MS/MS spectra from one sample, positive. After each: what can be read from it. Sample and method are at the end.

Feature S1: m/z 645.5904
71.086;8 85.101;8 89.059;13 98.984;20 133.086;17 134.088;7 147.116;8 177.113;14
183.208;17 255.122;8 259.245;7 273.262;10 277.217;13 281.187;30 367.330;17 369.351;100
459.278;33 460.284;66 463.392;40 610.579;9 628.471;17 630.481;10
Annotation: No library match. Formula: undetermined. Fragments with one fitting formula: 147.116 C11H15+, 89.059 C4H9O2+, 85.101 C6H13+, 71.086 C5H11+. RT 9.1 min.

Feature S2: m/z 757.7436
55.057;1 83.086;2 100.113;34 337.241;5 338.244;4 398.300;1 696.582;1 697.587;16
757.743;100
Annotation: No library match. Formula: undetermined. Fragments with one fitting formula: 100.113 C6H14N+, 83.086 C6H11+. RT 9.2 min.

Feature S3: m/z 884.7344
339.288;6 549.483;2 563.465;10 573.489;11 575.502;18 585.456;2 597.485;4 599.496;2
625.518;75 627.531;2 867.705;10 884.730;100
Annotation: Best ion formula, uncertain: C55H98NO7+. RT 9.5 min.
Peak assignments: 884.730: C55H98NO7+ precursor | 867.705: C55H95O7+ | 625.518: C41H69O4+ | 597.485: C39H65O4+ | 575.502: C37H67O4+ | 573.489: C37H65O4+ | 563.465: C35H63O5+ | 339.288: C21H39O3+

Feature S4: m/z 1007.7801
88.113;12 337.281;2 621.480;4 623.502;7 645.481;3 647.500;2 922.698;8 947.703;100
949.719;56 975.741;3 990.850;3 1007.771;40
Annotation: Best ion formula, uncertain: C65H103N2O6+. Another ion of the same compound would help confirm this. (p = 0.76). RT 9.7 min.
Peak assignments: 1007.771: C65H103N2O6+ precursor | 949.719: C62H95NO6+• | 947.703: C62H93NO6+• | 922.698: C60H92NO6+

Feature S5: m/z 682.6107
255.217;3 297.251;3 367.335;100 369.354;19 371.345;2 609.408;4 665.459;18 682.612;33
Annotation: Probably CE 18:2;O, C45H76O3, as [M+NH4]+. (p = 0.76). RT 9.5 min.
Peak assignments: 682.612: C45H80NO3+ precursor | 369.354: C27H45+ | 367.335: C27H43+

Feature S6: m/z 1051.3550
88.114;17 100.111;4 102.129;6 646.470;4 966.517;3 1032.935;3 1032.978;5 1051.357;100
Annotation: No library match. Formula: undetermined. Fragments with one fitting formula: 102.129 C6H16N+, 100.111 C6H14N+. RT 9.7 min.

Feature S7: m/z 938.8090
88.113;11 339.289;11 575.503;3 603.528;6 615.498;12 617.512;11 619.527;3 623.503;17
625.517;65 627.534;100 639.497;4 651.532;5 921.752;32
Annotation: Best ion formula, uncertain: C60H108NO6+. RT 9.9 min.
Peak assignments: 651.532: C43H71O4+ | 627.534: C41H71O4+ | 625.517: C41H69O4+ | 623.503: C41H67O4+ | 617.512: C39H69O5+ | 615.498: C39H67O5+ | 339.289: C21H39O3+

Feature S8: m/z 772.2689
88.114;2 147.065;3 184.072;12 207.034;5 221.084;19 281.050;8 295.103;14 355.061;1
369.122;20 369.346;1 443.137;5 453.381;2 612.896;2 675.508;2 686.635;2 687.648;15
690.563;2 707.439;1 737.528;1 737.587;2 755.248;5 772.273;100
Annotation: Likely siloxane background ion. (p = 0.95). RT 9.1 min.

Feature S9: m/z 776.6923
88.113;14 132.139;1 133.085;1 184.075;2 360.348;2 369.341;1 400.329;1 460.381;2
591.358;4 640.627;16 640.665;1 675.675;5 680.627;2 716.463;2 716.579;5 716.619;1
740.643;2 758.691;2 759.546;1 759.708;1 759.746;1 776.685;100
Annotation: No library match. Formula: undetermined. Fragments with one fitting formula: 132.139 C7H18NO+, 88.113 C5H14N+. RT 9.2 min.

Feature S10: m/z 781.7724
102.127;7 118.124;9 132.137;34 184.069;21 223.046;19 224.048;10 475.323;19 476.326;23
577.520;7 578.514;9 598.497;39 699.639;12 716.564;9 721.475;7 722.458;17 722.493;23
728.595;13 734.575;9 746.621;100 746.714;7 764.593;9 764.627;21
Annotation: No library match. Formula: undetermined. Fragments with one fitting formula: 132.137 C7H18NO+, 102.127 C6H16N+. RT 8.9 min.

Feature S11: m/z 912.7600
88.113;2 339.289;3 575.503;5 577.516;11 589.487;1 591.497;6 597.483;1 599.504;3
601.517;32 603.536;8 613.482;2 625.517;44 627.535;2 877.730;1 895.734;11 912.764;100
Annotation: Best ion formula, uncertain: C57H102NO7+. RT 9.8 min.
Peak assignments: 912.764: C57H102NO7+ precursor | 895.734: C57H99O7+ | 627.535: C41H71O4+ | 625.517: C41H69O4+ | 613.482: C39H65O5+ | 603.536: C39H71O4+ | 601.517: C39H69O4+ | 599.504: C39H67O4+ | 591.497: C37H67O5+ | 577.516: C37H69O4+ | 575.503: C37H67O4+ | 339.289: C21H39O3+

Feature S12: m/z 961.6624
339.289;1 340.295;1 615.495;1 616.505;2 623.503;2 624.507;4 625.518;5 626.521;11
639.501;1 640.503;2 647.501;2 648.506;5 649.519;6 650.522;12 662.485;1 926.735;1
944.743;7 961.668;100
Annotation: Best ion formula, uncertain: C61H94KO6+. RT 9.6 min.
Peak assignments: 961.668: C61H94KO6+ precursor | 626.521: C43H71K+• | 339.289: C21H39O3+

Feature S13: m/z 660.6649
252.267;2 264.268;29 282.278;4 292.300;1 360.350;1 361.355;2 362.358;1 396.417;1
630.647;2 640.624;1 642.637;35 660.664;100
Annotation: Best ion formula, uncertain: C44H86NO2+. This scan alone may not settle the call. RT 9.3 min.

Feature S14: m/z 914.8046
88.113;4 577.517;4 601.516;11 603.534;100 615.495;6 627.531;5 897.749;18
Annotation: Best ion formula, uncertain: C58H106NO6+. RT 10.0 min.

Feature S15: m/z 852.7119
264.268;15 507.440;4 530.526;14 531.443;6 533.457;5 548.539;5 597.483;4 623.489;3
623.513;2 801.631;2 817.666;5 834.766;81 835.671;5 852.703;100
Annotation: Best ion formula, uncertain: C54H94NO6+. This scan alone may not settle the call. RT 9.6 min.

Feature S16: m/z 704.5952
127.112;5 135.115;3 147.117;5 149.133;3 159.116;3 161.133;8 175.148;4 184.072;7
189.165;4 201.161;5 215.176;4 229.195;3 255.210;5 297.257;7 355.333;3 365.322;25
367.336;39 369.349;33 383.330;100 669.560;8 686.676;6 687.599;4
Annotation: A weak lead: CE 20:5;O, C47H74O3, [M+NH4]+. (p = 0.65). RT 9.0 min.
Peak assignments: 669.560: C47H73O2+ | 383.330: C27H43O+ | 369.349: C27H45+ | 367.336: C27H43+ | 365.322: C27H41+ | 297.257: C22H33+ | 255.210: C19H27+ | 161.133: C12H17+ | 147.117: C11H15+ | 127.112: C8H15O+

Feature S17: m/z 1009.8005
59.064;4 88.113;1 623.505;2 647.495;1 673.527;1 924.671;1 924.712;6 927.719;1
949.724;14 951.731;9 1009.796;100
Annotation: Best ion formula, uncertain: C65H105N2O6+. Another ion of the same compound would help confirm this. (p = 0.55). RT 9.9 min.
Peak assignments: 1009.796: C65H105N2O6+ precursor | 951.731: C62H97NO6+• | 949.724: C63H97O6+ | 924.712: C60H94NO6+ | 647.495: C45H63N2O+ | 623.505: C41H67O4+ | 88.113: C5H14N+

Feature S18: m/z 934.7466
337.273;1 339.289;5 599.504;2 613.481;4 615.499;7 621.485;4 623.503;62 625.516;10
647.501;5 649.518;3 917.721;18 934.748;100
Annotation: C59H100NO7+; most likely C59H96O7 as [M+NH4]+. No structure assigned. Class: Glycerolipids. (p = 0.89). RT 9.6 min.
Peak assignments: 934.748: C59H100NO7+ precursor | 917.721: C59H97O7+ | 649.518: C43H69O4+ | 647.501: C43H67O4+ | 625.516: C41H69O4+ | 623.503: C41H67O4+ | 621.485: C41H65O4+ | 615.499: C39H67O5+ | 613.481: C39H65O5+ | 339.289: C21H39O3+

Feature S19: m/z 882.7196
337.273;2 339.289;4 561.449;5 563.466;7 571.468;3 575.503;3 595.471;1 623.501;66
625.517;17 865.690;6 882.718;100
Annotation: C55H96NO7+; most likely C55H92O7 as [M+NH4]+. No structure assigned. Class: Glycerolipids. (p = 0.84). RT 9.3 min.
Peak assignments: 882.718: C55H96NO7+ precursor | 865.690: C55H93O7+ | 625.517: C41H69O4+ | 623.501: C41H67O4+ | 575.503: C37H67O4+ | 571.468: C37H63O4+ | 563.466: C35H63O5+ | 561.449: C35H61O5+ | 339.289: C21H39O3+

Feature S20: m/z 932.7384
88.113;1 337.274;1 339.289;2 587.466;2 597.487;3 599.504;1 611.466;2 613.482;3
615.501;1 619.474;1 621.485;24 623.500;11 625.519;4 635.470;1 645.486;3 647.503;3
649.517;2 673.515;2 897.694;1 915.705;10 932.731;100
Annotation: Best ion formula, uncertain: C59H98NO7+. (p = 0.59). RT 9.4 min.
Peak assignments: 932.731: C59H98NO7+ precursor | 915.705: C59H95O7+ | 897.694: C59H93O6+ | 673.515: C45H69O4+ | 649.517: C43H69O4+ | 647.503: C43H67O4+ | 645.486: C43H65O4+ | 625.519: C41H69O4+ | 623.500: C41H67O4+ | 621.485: C41H65O4+ | 619.474: C41H63O4+ | 613.482: C39H65O5+ | 611.466: C39H63O5+ | 597.487: C39H65O4+ | 587.466: C37H63O5+ | 339.289: C21H39O3+ | 337.274: C21H37O3+

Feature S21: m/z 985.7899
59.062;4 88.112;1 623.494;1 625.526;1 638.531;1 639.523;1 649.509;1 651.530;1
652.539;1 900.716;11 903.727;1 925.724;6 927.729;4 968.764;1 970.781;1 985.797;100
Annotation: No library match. Formula: undetermined. Precursor loses NH3 to 968.764. Fragments with one fitting formula: 88.112 C5H14N+, 59.062 C2H7N2+. RT 10.0 min.

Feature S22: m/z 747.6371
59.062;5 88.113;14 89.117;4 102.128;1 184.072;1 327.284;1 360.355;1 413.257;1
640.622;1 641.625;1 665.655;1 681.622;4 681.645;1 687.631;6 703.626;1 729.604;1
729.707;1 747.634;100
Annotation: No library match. Formula: undetermined. Fragments with one fitting formula: 102.128 C6H16N+, 88.113 C5H14N+. RT 9.2 min.

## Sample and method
Organism or sample type: Rattus norvegicus
Study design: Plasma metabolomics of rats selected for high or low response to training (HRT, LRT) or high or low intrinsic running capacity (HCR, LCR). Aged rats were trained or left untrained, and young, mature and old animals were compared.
Strain: low capacity runner (LCR)
Treatment: untrained control
Material: plasma
Sex: Male
Time: 4 week of age
Method: RP LC-QTOF
Study: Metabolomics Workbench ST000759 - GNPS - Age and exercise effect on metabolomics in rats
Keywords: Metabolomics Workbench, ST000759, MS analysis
